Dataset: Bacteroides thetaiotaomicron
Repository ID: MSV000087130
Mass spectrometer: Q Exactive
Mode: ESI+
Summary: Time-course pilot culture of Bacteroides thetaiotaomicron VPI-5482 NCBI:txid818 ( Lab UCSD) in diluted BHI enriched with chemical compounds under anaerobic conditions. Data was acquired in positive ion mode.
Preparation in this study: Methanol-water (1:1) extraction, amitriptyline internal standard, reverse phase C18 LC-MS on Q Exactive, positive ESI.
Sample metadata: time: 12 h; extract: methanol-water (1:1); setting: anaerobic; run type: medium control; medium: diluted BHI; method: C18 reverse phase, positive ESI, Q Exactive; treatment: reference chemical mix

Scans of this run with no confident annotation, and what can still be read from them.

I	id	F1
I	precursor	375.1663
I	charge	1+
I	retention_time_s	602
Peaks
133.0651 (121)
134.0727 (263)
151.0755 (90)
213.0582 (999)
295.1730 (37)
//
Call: Candidate ion formulas, none certain: C18H23N4O5+ (score 0.11, explains 88%); C18H31O4S2+ (score 0.11, explains 96%).

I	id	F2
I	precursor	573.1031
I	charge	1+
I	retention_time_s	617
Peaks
90.0418 (40)
107.0492 (999) "C7H7O+"
147.0453 (66)
153.0183 (256) "C7H5O4+"
204.8791 (51)
313.0345 (760) "C16H9O7+"
341.0284 (61) "C17H9O8+"
355.0451 (54) "C18H11O8+"
383.0402 (161) "C19H11O9+"
425.0501 (228) "C21H13O10+"
465.1684 (58)
//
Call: Likely formula C30H20O12 ([M+H]+, ion C30H21O12+). Estimated probability 0.84.

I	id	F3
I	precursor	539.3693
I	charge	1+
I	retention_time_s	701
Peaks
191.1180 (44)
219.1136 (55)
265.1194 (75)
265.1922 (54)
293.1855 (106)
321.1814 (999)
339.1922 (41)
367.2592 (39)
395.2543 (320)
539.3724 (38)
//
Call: Candidate ion formulas, none certain: C29H51N2O7+ (score 0.61, explains 93%). Under C29H51N2O7+: fragment formulas: 395.2543 C21H35N2O5+, 339.1922 C17H27N2O5+, 321.1814 C17H25N2O4+, 293.1855 C16H25N2O3+, 265.1922 C15H25N2O2+, 265.1194 C13H17N2O4+, 219.1136 C12H15N2O2+, 191.1180 C11H15N2O+.

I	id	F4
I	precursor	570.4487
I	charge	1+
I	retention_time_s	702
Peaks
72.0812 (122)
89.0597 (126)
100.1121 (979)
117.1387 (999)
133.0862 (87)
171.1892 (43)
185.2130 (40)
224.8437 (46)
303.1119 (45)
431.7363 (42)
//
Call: Candidate ion formulas, none certain: C31H60N3O6+ (score 0.60, explains 74%). Under C31H60N3O6+: fragments: 117.1387 C6H17N2+, 100.1121 C6H14N+, 72.0812 C4H10N+.

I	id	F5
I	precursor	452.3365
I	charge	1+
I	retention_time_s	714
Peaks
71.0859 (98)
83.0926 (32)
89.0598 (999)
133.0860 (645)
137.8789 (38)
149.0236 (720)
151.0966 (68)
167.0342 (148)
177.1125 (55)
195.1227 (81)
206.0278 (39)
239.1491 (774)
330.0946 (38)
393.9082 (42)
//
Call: Low-mass fragments fit 151.0966 C6H15O4+, 133.0860 C6H13O3+, 89.0598 C4H9O2+, 71.0859 C5H11+. Possible markers: 133.0860 (polyethylene glycol unit), 89.0598 (polyethylene glycol unit).
